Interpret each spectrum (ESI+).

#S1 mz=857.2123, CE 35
strong (>30%): 271.097 [C16H15O4+] 272.173 519.135 [C21H27O15+] 520.144 [C21H28O15+•]
medium (5-30%): 321.167 433.059 434.152 610.094 652.231
weak (<5%): 275.158 313.219 322.049 476.145 502.129 588.022 608.969 651.189 [C37H31O11+] 704.104 772.207 839.898
-> Best ion formula, uncertain: C40H41O21+. A better scan would help confirm this. Confidence 0.81. Retention time: 51.7 min.

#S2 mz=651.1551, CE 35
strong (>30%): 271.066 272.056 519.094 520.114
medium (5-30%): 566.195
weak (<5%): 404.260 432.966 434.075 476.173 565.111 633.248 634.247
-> The ion is C29H31O17+. A better scan would help confirm this. Some main peaks are unassigned, so the spectrum may be mixed. Retention time: 51.4 min.

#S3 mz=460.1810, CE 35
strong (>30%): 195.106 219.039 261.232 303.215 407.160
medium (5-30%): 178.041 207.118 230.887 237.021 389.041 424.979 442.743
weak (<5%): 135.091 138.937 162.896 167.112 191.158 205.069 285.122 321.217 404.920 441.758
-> Best ion formula, uncertain: C20H30NO11+. A better scan would help confirm this. Some main peaks are unassigned, so the spectrum may be mixed. Retention time: 51.6 min.

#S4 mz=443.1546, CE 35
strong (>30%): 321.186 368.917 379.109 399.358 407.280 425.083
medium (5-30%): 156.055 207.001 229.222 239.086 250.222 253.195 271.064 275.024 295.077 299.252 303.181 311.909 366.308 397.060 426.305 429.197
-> Best ion formula, uncertain: C20H27O11+. This ion alone may not settle the call. Some main peaks are unassigned, so the spectrum may be mixed. Retention time: 51.7 min.

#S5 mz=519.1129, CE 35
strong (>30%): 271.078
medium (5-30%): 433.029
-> The ion is C24H23O13+. A better scan would help confirm this. Retention time: 51.4 min.

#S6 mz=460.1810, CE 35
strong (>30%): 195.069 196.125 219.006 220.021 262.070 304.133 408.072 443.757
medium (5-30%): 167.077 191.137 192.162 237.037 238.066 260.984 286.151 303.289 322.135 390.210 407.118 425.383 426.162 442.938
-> Best ion formula, uncertain: C20H30NO11+. A better scan would help confirm this. Retention time: 51.8 min.

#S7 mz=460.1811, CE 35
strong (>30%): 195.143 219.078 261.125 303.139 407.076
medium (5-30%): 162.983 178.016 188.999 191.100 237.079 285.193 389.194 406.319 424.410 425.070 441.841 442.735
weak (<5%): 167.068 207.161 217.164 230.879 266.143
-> Best ion formula, uncertain: C20H30NO11+. A better scan would help confirm this. Some main peaks are unassigned, so the spectrum may be mixed. Retention time: 51.6 min.

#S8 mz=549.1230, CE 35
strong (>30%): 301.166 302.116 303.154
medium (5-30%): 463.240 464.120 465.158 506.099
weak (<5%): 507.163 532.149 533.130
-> Best ion formula, uncertain: C25H25O14+. A better scan would help confirm this. Retention time: 51.6 min.

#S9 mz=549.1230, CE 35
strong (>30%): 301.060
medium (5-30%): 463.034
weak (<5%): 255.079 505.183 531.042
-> Best ion formula, uncertain: C25H25O14+. A better scan would help confirm this. Some main peaks are unassigned, so the spectrum may be mixed. Retention time: 51.5 min.

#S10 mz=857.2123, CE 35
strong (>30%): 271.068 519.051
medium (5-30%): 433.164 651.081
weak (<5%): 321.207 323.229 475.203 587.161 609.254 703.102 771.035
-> Best ion formula, uncertain: C40H41O21+. A better scan would help confirm this. Retention time: 51.7 min.

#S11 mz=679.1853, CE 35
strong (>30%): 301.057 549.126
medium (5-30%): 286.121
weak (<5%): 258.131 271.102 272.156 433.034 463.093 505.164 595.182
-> Candidate ion formulas, none certain: C25H36N4O16P+, score 0.12. Retention time: 51.6 min.

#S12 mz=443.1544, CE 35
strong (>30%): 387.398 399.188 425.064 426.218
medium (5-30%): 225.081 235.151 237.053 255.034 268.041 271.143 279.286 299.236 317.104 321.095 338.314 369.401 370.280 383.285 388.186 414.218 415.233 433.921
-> Best ion formula, uncertain: C20H27O11+. This ion alone may not settle the call. Some main peaks are unassigned, so the spectrum may be mixed. Retention time: 51.7 min.

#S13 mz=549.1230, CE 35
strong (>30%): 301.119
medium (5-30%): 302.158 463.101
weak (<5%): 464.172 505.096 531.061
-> Best ion formula, uncertain: C25H25O14+. A better scan would help confirm this. Retention time: 51.5 min.

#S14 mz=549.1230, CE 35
strong (>30%): 301.122 [C21H17O2+]
medium (5-30%): 302.134 463.094 505.061 [C22H17O14+ (C3H8 lost)]
weak (<5%): 464.067 531.058
-> [M+H]+ of C25H24O14; a weak lead is Chrysoeriol 7-O-(6''-malonyl-glucoside), COc1cc(-c2cc(=O)c3c(O)cc(OC4OC(COC(=O)CC(=O)O)C(O)C(O)C4O)cc3o2)ccc1O or something close to it. A better scan would help confirm this. Confidence 0.67. Retention time: 51.5 min.
Possible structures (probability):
Peonidin 3-(6''-malonyl-glucoside), COc1cc(-c2[o+]c3cc(O)cc(O)c3cc2OC2OC(COC(=O)CC(=O)O)C(O)C(O)C2O)ccc1O as [M]+: 13%
Chrysoeriol 7-O-(6''-malonyl-glucoside), COc1cc(-c2cc(=O)c3c(O)cc(OC4OC(COC(=O)CC(=O)O)C(O)C(O)C4O)cc3o2)ccc1O as [M+H]+: 7%
Luteolin 4'-methyl ether 7-(6''-malonylglucoside), COc1ccc(-c2cc(=O)c3c(O)cc(OC4OC(COC(=O)CC(=O)O)C(O)C(O)C4O)cc3o2)cc1O as [M+H]+: 5%
not listed: 75%

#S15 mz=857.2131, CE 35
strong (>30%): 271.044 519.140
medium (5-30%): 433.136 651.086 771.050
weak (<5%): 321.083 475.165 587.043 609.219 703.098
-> Best ion formula, uncertain: C40H41O21+. A better scan would help confirm this. Retention time: 51.6 min.

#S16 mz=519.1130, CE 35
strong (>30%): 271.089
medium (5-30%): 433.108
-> The ion is C24H23O13+. A better scan would help confirm this. Some main peaks are unassigned, so the spectrum may be mixed. Retention time: 51.5 min.

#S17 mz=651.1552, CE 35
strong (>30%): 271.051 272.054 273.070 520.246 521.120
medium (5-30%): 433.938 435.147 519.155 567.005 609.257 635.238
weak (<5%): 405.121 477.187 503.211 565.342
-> The ion is C29H31O17+. A better scan would help confirm this. Some main peaks are unassigned, so the spectrum may be mixed. Retention time: 51.4 min.

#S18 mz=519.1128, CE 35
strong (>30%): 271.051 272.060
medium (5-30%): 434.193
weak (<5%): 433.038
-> Candidate ion formulas, none certain: C22H24NaO13+, score 0.15. Retention time: 51.7 min.

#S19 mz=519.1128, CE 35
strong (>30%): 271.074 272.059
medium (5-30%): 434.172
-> Best ion formula, uncertain: C24H23O13+. Possibly formed in the source. Some main peaks are unassigned, so the spectrum may be mixed. Retention time: 51.6 min.

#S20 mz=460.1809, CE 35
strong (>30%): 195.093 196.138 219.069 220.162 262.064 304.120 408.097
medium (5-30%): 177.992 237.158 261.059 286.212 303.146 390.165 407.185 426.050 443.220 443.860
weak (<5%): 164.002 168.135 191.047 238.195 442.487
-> Best ion formula, uncertain: C20H30NO11+. A better scan would help confirm this. Some main peaks are unassigned, so the spectrum may be mixed. Retention time: 51.8 min.

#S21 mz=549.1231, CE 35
strong (>30%): 301.100 [C24H13+]
medium (5-30%): 463.073
weak (<5%): 255.150 505.169 531.060
-> [M+H]+ of C25H24O14; a weak lead is Chrysoeriol 7-O-(6''-malonyl-glucoside), COc1cc(-c2cc(=O)c3c(O)cc(OC4OC(COC(=O)CC(=O)O)C(O)C(O)C4O)cc3o2)ccc1O or something close to it. A better scan would help confirm this. Confidence 0.67. Retention time: 51.5 min.
Possible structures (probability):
Peonidin 3-(6''-malonyl-glucoside), COc1cc(-c2[o+]c3cc(O)cc(O)c3cc2OC2OC(COC(=O)CC(=O)O)C(O)C(O)C2O)ccc1O as [M]+: 13%
Chrysoeriol 7-O-(6''-malonyl-glucoside), COc1cc(-c2cc(=O)c3c(O)cc(OC4OC(COC(=O)CC(=O)O)C(O)C(O)C4O)cc3o2)ccc1O as [M+H]+: 7%
Luteolin 4'-methyl ether 7-(6''-malonylglucoside), COc1ccc(-c2cc(=O)c3c(O)cc(OC4OC(COC(=O)CC(=O)O)C(O)C(O)C4O)cc3o2)cc1O as [M+H]+: 5%
not listed: 75%

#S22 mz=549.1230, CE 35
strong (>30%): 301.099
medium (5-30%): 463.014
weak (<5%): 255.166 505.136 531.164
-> Best ion formula, uncertain: C25H25O14+. A better scan would help confirm this. Retention time: 51.5 min.

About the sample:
Listed for the study as a whole: Petroselinum crispum, blank sample
Instrument: LTQ-FT (Thermo Fisher Scientific)
Sample: treatment: greenhouse grown, 34S labeled; organism: Petroselinum crispum; cultivar: Paramount; tissue: shoot
Study: LC-MS analysis of parsley
Accession: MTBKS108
